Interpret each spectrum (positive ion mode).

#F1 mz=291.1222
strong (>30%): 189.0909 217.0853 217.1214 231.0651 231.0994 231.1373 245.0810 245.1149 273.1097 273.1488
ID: Mass differences fit H2O to 273.1097, CH2O2 to 245.1149, C2H4O2 to 231.0994, C2H2O3 to 217.1214. No formula scored well. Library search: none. tR 15.9 min.

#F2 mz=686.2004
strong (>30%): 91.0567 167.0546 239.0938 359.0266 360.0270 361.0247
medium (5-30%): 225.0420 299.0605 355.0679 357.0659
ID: No formula scored well. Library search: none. tR 13.5 min.

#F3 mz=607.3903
strong (>30%): 439.2010 [C26H32O4P+ (loss of C12H24)] 495.2634 [C30H40O4P+ (loss of C8H16)]
medium (5-30%): 383.1388 [C22H24O4P+] 551.3256 [C34H48O4P+ (loss of C4H8)]
weak (<5%): 55.0294
ID: C38H56O4P+; most likely C38H55O4P as [M+H]+. No structure assigned. Confidence 0.88. tR 12.2 min.
Candidates for C38H55O4P [M+H]+, with the chance of each: CC(C)(C)c1ccc(OP(=O)(Oc2ccc(C(C)(C)C)cc2C(C)(C)C)Oc2ccc(C(C)(C)C)cc2C(C)(C)C)cc1 (in silico): 16%; (2-tert-butylphenyl) bis(2,4-ditert-butylphenyl) phosphate, CC(C)(C)c1ccc(OP(=O)(Oc2ccccc2C(C)(C)C)Oc2ccc(C(C)(C)C)cc2C(C)(C)C)c(C(C)(C)C)c1: 4%; not listed: 80%

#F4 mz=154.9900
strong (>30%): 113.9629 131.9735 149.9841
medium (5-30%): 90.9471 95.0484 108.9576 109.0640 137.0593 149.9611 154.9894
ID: Reads as inorganic or metal-containing ion. Confidence 0.80. tR 15.0 min.

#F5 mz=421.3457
strong (>30%): 421.3451 [C30H45O+ precursor]
medium (5-30%): 97.1001 [C7H13+] 109.0138 187.1112 [C13H15O+] 241.1563 309.2200 [C22H29O+ (loss of C8H16)] 325.2519 [C23H33O+ (loss of C7H12)] 351.2665 [C25H35O+ (loss of C5H10)] 398.9271 401.4082
ID: Tentative composition C30H45O+. Confidence 0.83. tR 13.4 min.

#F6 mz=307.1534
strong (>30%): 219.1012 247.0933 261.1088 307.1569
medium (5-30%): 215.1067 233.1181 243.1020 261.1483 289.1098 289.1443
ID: Mass differences fit CH2O2 to 261.1483. No formula scored well. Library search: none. tR 15.5 min.

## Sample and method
Source given for the study: environmental samples
MS platform: LTQ Orbitrap Elite
Study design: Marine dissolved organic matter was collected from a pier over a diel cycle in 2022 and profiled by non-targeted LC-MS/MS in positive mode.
Setting: coastal pier, diel sampling
Material: seawater dissolved organic matter
Extract: PPL solid-phase extraction
Method: positive mode DDA LC-MS/MS, LTQ Orbitrap Elite
Title: Scripps Diel Pier Study 2022 DOM Positive Mode
MassIVE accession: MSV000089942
